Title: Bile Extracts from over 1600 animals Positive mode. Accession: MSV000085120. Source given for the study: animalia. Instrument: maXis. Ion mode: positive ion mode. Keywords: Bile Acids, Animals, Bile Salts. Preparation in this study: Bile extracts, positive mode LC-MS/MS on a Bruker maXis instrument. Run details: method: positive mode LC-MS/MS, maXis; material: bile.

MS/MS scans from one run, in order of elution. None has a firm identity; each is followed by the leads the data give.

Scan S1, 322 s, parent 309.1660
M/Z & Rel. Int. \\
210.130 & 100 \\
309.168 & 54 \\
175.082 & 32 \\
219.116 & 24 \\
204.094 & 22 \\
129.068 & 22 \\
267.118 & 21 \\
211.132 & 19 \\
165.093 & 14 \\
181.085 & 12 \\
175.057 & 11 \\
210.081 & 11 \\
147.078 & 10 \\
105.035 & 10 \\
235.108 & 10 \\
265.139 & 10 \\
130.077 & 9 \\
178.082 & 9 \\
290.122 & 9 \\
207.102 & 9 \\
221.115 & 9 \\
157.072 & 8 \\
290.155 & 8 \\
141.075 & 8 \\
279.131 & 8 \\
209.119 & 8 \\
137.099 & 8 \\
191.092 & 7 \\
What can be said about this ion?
Small ions: 165.093 C10H13O2+.

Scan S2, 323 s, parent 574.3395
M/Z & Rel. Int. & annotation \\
253.193 & 100 &  \\
502.300 & 73 & C29H44NO4S+ (loss of H8O4) \\
148.004 & 72 &  \\
520.310 & 61 & C29H46NO5S+ (loss of 3 H2O) \\
126.025 & 59 &  \\
236.060 & 57 & C8H14NO5S+ \\
540.317 & 52 & C29H48O7S+• \\
321.256 & 45 &  \\
213.168 & 39 & C13H25S+ \\
377.283 & 29 &  \\
248.093 & 27 & C13H14NO4+ \\
521.312 & 25 &  \\
149.136 & 24 &  \\
281.231 & 23 & C18H33S+ \\
503.302 & 23 &  \\
199.152 & 21 & C12H23S+ \\
538.304 & 21 &  \\
159.118 & 20 & C12H15+ \\
255.208 & 20 &  \\
254.199 & 20 &  \\
227.182 & 19 &  \\
378.291 & 18 &  \\
211.150 & 18 & C16H19+ \\
349.285 & 17 &  \\
322.262 & 17 &  \\
522.319 & 16 &  \\
395.292 & 16 &  \\
161.134 & 15 & C12H17+ \\
Best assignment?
Composition C29H52NO8S+; not identified further. This scan alone may not settle the call. Confidence 0.98.

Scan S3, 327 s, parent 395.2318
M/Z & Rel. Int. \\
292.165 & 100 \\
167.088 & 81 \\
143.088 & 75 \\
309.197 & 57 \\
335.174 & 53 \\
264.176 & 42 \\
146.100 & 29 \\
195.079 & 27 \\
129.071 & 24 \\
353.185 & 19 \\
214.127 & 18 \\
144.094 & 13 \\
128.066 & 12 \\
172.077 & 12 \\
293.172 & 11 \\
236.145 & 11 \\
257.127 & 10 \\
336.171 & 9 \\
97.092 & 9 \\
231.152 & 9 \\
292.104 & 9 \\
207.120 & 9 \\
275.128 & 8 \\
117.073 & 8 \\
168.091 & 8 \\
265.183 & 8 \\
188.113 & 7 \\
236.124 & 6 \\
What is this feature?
Composition C24H31N2O3+; not identified further. Much of the strong signal is not assigned to this ion.

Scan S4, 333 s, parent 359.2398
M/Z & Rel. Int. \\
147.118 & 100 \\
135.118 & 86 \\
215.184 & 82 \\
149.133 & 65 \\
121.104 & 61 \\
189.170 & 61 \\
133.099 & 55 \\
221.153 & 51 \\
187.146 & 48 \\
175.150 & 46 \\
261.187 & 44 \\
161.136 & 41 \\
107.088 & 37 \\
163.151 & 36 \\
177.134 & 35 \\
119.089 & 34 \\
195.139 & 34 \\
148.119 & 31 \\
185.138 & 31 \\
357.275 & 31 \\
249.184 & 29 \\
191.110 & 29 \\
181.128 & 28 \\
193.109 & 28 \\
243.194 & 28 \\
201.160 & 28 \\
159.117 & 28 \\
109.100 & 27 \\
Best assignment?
Small ions: 149.133 C11H17+, 147.118 C11H15+, 135.118 C10H15+.

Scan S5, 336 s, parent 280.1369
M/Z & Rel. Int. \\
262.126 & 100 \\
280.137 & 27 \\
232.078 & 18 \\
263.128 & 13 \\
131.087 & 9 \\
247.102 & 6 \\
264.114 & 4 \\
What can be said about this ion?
Small ions: 131.087 C10H11+. Candidate ion formulas, none certain: C15H22NO2S+ 0.47.

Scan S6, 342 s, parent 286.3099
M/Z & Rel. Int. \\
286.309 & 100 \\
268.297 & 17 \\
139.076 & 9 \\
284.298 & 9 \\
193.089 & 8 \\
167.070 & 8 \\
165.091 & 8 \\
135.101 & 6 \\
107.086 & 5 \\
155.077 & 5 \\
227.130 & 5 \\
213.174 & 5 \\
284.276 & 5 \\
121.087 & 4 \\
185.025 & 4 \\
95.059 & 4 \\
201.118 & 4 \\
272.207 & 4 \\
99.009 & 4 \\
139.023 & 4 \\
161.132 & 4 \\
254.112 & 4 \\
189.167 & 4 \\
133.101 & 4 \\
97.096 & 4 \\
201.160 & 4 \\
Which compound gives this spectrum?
No annotation.

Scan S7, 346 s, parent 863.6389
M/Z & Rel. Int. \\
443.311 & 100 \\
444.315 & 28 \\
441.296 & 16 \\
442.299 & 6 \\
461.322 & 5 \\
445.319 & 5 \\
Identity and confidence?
Tentative composition C52H88NaO8+. Another ion of the same compound would help confirm this.

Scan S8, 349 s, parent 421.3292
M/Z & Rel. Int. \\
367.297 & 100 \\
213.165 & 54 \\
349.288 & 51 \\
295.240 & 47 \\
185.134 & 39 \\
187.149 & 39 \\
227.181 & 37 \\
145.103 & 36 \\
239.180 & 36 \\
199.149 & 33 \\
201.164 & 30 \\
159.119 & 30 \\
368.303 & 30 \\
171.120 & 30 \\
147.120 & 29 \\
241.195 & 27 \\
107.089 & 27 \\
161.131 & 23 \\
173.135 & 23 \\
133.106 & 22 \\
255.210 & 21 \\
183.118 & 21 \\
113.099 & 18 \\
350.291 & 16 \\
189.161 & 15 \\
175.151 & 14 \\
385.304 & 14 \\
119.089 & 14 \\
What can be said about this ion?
Tentative composition C26H45O4+. Another ion of the same compound would help confirm this. Much of the strong signal is not assigned to this ion.

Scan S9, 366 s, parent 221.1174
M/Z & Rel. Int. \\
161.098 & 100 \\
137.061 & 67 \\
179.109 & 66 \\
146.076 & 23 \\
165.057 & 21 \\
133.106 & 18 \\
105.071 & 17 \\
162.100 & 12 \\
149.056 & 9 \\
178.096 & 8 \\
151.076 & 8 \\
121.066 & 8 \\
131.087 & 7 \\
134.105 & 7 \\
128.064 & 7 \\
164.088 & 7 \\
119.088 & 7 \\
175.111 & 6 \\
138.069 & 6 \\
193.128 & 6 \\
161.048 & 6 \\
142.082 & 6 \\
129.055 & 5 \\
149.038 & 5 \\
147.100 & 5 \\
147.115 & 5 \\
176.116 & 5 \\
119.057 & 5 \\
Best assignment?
Tentative composition C13H17O3+. The call may need more than this one scan. Much of the strong signal is not assigned to this ion.

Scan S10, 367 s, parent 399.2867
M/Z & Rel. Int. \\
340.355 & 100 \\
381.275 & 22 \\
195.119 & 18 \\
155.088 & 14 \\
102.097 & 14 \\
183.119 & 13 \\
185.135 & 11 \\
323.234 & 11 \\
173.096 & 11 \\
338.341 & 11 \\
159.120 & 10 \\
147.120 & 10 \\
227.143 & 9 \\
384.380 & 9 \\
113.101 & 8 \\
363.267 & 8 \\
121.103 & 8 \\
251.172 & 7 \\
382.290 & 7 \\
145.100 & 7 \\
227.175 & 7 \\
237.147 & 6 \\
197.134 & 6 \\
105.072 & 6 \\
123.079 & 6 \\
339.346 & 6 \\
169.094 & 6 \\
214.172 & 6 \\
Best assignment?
Tentative composition C26H39O3+. This scan alone may not settle the call. Much of the strong signal is not assigned to this ion.

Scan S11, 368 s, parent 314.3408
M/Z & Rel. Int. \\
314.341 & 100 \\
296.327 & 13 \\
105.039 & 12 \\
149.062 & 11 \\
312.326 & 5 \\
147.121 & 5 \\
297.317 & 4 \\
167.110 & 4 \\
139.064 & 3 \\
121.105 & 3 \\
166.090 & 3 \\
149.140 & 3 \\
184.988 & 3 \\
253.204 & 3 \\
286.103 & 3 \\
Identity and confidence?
Precursor loses NH3 to 297.317.

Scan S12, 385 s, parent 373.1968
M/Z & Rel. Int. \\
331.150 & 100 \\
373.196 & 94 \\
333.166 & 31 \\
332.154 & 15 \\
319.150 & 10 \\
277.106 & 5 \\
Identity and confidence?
Candidate ion formulas, none certain: C17H29N2O7+ 0.22.

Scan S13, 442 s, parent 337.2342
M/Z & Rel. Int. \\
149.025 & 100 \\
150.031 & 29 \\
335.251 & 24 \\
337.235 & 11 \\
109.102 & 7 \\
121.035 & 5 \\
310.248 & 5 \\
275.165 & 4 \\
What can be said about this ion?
Tentative composition C18H34NaO4+.

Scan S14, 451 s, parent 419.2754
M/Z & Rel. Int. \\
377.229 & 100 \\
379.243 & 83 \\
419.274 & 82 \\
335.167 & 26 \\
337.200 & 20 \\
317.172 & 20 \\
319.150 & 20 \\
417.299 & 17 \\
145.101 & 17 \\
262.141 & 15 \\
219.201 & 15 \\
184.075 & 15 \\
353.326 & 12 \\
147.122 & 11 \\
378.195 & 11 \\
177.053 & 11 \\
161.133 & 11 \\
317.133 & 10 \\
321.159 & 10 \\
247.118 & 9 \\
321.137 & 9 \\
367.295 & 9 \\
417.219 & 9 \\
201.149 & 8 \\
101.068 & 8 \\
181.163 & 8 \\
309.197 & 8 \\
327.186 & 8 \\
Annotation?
Small ions: 161.133 C12H17+, 145.101 C11H13+.

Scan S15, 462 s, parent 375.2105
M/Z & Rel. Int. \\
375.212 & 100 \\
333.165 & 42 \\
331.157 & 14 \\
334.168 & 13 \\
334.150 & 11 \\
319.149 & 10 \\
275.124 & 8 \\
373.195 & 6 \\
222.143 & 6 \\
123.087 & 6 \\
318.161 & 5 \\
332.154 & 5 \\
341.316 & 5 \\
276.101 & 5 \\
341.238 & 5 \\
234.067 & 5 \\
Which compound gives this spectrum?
Precursor loses C3H6 to 333.165, C4H8 to 319.149.

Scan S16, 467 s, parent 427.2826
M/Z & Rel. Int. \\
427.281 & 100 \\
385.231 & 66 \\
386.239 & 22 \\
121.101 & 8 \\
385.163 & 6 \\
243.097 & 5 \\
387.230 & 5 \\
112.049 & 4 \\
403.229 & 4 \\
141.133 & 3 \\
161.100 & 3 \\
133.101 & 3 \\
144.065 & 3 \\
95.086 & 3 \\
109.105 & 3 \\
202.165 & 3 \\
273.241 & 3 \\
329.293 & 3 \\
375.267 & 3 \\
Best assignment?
Small ions: 133.101 C10H13+, 121.101 C9H13+.

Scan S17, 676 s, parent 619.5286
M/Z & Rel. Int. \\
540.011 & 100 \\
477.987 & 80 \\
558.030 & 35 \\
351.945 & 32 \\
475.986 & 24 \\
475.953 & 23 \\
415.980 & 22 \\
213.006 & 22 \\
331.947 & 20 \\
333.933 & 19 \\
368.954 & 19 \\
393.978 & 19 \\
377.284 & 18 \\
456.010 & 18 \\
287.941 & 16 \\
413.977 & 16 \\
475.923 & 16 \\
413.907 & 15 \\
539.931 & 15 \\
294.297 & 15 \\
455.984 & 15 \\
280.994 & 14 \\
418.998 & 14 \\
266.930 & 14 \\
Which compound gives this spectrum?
Likely inorganic or metal-containing ion. Confidence 0.65.
